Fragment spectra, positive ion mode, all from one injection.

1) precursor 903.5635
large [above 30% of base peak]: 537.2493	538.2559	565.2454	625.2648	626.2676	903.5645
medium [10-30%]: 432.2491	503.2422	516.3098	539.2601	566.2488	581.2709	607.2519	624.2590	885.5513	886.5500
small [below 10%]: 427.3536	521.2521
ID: Tentative composition C55H75N4O7+. This scan alone may not settle the call. Retention time: 507 s.
Peak assignments: m/z 427.3536 C24H47N2O4+; m/z 432.2491 C23H34N3O5+; m/z 516.3098 C33H42NO4+; m/z 537.2493 C32H33N4O4+; m/z 565.2454 C33H33N4O5+; m/z 607.2519 C35H35N4O6+; m/z 624.2590 C35H36N4O7+•; m/z 625.2648 C35H37N4O7+; m/z 885.5513 C55H73N4O6+ (H2O lost); m/z 903.5645 precursor

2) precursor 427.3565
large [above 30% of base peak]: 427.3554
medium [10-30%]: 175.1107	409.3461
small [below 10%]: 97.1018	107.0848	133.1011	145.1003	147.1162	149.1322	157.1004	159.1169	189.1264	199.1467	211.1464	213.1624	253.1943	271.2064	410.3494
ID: Likely formula C29H46O2 ([M+H]+, ion C29H47O2+). Class: Steroids and steroid derivatives. Retention time: 508 s.
Peak assignments: m/z 97.1018 C7H13+; m/z 107.0848 C8H11+; m/z 133.1011 C10H13+; m/z 145.1003 C11H13+; m/z 147.1162 C11H15+; m/z 149.1322 C11H17+; m/z 157.1004 C12H13+; m/z 159.1169 C12H15+; m/z 175.1107 C12H15O+; m/z 189.1264 C13H17O+; m/z 253.1943 C19H25+; m/z 271.2064 C19H27O+; m/z 409.3461 C29H45O+ (H2O lost); m/z 427.3554 precursor

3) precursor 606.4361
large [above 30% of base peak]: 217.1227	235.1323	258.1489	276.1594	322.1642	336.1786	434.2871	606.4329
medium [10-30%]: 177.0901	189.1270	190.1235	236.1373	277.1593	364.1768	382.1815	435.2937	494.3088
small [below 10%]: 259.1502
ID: Tentative composition C35H60NO7+. This scan alone may not settle the call. Retention time: 509 s.
Peak assignments: m/z 177.0901 C11H13O2+; m/z 189.1270 C13H17O+; m/z 217.1227 C14H17O2+; m/z 235.1323 C14H19O3+; m/z 258.1489 C16H20NO2+; m/z 276.1594 C16H22NO3+; m/z 277.1593 C20H21O+; m/z 322.1642 C17H24NO5+; m/z 336.1786 C18H26NO5+; m/z 364.1768 C19H26NO6+; m/z 494.3088 C27H44NO7+; m/z 606.4329 precursor

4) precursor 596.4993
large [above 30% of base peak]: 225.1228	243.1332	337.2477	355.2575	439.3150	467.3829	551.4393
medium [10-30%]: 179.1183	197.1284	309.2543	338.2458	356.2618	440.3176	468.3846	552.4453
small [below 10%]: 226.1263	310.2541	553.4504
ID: Candidate ion formulas, none certain: C34H66N3O5+, score 0.13. Retention time: 510 s.

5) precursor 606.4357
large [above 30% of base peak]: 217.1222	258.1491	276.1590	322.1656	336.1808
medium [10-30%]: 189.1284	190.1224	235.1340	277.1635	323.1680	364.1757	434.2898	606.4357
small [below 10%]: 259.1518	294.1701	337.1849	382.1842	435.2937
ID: Tentative composition C35H60NO7+. This scan alone may not settle the call. Retention time: 510 s.
Peak assignments: m/z 190.1224 C12H16NO+; m/z 217.1222 C14H17O2+; m/z 258.1491 C16H20NO2+; m/z 276.1590 C16H22NO3+; m/z 294.1701 C16H24NO4+; m/z 322.1656 C17H24NO5+; m/z 336.1808 C18H26NO5+; m/z 364.1757 C19H26NO6+; m/z 382.1842 C19H28NO7+; m/z 434.2898 C25H40NO5+; m/z 606.4357 precursor

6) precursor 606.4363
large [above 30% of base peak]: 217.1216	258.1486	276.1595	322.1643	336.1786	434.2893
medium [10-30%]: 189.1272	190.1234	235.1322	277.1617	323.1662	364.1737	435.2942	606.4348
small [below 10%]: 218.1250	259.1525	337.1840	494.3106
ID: Tentative composition C35H60NO7+. This scan alone may not settle the call. Retention time: 512 s.
Peak assignments: m/z 189.1272 C13H17O+; m/z 190.1234 C12H16NO+; m/z 217.1216 C14H17O2+; m/z 235.1322 C14H19O3+; m/z 258.1486 C16H20NO2+; m/z 276.1595 C16H22NO3+; m/z 322.1643 C17H24NO5+; m/z 336.1786 C18H26NO5+; m/z 364.1737 C19H26NO6+; m/z 434.2893 C25H40NO5+; m/z 494.3106 C27H44NO7+; m/z 606.4348 precursor

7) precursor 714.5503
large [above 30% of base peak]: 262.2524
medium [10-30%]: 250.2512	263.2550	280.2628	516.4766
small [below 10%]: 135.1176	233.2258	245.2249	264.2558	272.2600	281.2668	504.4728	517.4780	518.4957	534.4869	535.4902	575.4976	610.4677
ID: A weak lead: HexCer 34:2;O3, C40H75NO9, [M+H]+. Retention time: 517 s.
Peak assignments: m/z 262.2524 C18H32N+; m/z 280.2628 C18H34NO+; m/z 516.4766 C34H62NO2+; m/z 534.4869 C34H64NO3+; m/z 610.4677 C35H64NO7+

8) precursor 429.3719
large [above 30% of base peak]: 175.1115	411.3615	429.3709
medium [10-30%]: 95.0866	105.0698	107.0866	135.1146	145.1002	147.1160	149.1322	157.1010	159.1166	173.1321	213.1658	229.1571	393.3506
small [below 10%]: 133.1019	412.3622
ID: [M+H]+ of C29H48O2; a weak lead is CCC(CCC(C)C1CCC2C3C(=O)C=C4CC(O)CCC4(C)C3CCC12C)C(C)C or something close to it. Class: Steroids and steroid derivatives. Retention time: 517 s.
Structure candidates for C29H48O2 [M+H]+, most likely first: CCC(CCC(C)C1CCC2C3C(=O)C=C4CC(O)CCC4(C)C3CCC12C)C(C)C, p=0.24; 6alpha-hydroxystigmast-4-en-3-one, CCC(CCC(C)C1CCC2C3CC(O)C4=CC(=O)CCC4(C)C3CCC12C)C(C)C, p=0.10; CCC(CCC(C)C1CCC2C3C(C=O)=C4CC(O)CCC4(C)C3CCC12C)C(C)C, p=0.05; none of these, p=0.61
Peak assignments: m/z 105.0698 C8H9+; m/z 133.1019 C10H13+; m/z 145.1002 C11H13+; m/z 147.1160 C11H15+; m/z 149.1322 C11H17+; m/z 157.1010 C12H13+; m/z 159.1166 C12H15+; m/z 173.1321 C13H17+; m/z 175.1115 C12H15O+; m/z 393.3506 C29H45+ (2 H2O lost); m/z 411.3615 C29H47O+ (H2O lost)

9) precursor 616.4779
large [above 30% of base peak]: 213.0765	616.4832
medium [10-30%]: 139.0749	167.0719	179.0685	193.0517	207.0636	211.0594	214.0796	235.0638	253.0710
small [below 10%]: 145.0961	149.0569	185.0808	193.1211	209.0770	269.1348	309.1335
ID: Reads as siloxane background ion. This scan alone may not settle the call. Retention time: 519 s.

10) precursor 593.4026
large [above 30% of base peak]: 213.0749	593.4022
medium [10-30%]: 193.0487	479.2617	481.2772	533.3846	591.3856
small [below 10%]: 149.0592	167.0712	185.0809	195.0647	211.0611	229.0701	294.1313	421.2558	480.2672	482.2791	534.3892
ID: Tentatively tris(2-ethylhexyl) 2-acetyloxypropane-1,2,3-tricarboxylate, CCCCC(CC)COC(=O)CC(CC(=O)OCC(CC)CCCC)(OC(C)=O)C(=O)OCC(CC)CCCC (C32H58O8, [M+Na]+). Retention time: 519 s.
Structure candidates for C32H58O8 [M+Na]+, most likely first: tris(2-ethylhexyl) 2-acetyloxypropane-1,2,3-tricarboxylate, CCCCC(CC)COC(=O)CC(CC(=O)OCC(CC)CCCC)(OC(C)=O)C(=O)OCC(CC)CCCC, p=0.55; CC(=O)OC(CC(=O)OCCCCCC(C)C)(CC(=O)OCCCCCC(C)C)C(=O)OCCCCCC(C)C, p=0.06; none of these, p=0.39
Peak assignments: m/z 149.0592 C9H9O2+; m/z 185.0809 C9H13O4+; m/z 193.0487 C10H9O4+; m/z 195.0647 C10H11O4+; m/z 213.0749 C10H13O5+; m/z 229.0701 C10H13O6+; m/z 421.2558 C22H38NaO6+; m/z 479.2617 C24H40NaO8+; m/z 481.2772 C24H42NaO8+; m/z 533.3846 C32H53O6+ (H5NaO2 lost); m/z 593.4022 precursor

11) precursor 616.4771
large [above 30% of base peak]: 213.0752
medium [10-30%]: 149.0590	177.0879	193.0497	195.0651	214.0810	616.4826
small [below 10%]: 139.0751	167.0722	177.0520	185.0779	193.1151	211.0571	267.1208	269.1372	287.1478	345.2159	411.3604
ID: Reads as siloxane background ion. This scan alone may not settle the call. Retention time: 520 s.

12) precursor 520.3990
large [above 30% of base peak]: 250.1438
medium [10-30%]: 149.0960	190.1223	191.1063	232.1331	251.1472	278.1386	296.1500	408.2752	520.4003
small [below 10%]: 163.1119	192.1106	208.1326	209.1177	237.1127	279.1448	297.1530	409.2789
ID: Candidate ion formulas, none certain: C31H54NO5+, score 0.88. If C31H54NO5+: peaks explained: 408.2752 C23H38NO5+, 296.1500 C15H22NO5+, 278.1386 C15H20NO4+, 250.1438 C14H20NO3+, 232.1331 C14H18NO2+, 209.1177 C12H17O3+, 208.1326 C12H18NO2+, 191.1063 C12H15O2+, 190.1223 C12H16NO+, 163.1119 C11H15O+, 149.0960 C10H13O+. Retention time: 523 s.

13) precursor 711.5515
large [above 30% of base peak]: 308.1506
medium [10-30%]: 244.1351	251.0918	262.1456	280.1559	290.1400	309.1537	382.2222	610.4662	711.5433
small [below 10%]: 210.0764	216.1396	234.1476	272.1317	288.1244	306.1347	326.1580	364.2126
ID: Candidate ion formulas, none certain: C40H75N2O8+, score 0.38. Retention time: 524 s.

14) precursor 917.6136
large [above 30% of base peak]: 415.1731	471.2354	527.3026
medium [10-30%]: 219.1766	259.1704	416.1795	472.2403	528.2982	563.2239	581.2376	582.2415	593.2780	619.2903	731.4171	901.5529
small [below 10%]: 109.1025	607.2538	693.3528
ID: Tentative composition C56H85O10+. Retention time: 525 s.
Structure candidates for C56H84O10 [M+H]+, most likely first: CC(C)(C)c1cc(CCC(=O)OCC(CO)(COC(=O)CCc2cc(C(C)(C)C)c(O)c(C(C)(C)C)c2)COC(=O)CCc2cc(C(C)(C)C)c(O)c(C(C)(C)C)c2)cc(C(C)(C)C)c1O, p=0.41; none of these, p=0.59
Peak assignments: m/z 415.1731 C23H27O7+; m/z 471.2354 C27H35O7+; m/z 527.3026 C31H43O7+; m/z 581.2376 C32H37O10+; m/z 607.2538 C34H39O10+; m/z 619.2903 C36H43O9+; m/z 731.4171 C44H59O9+

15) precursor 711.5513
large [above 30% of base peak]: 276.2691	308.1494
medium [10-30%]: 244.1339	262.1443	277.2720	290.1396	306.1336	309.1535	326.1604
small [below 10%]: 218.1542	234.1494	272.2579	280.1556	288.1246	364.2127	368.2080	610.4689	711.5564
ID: Candidate ion formulas, none certain: C40H75N2O8+, score 0.34. Retention time: 527 s.

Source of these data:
Organism: Atta texana
Instrument: maXis
Setting: fungus garden layer D
Extract: dichloromethane-methanol (2:1)
Method: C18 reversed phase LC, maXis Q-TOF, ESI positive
Material: fungus garden
Data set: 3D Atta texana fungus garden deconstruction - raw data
Tags: Atta texana, Fungus-growing Atta texana
Accession: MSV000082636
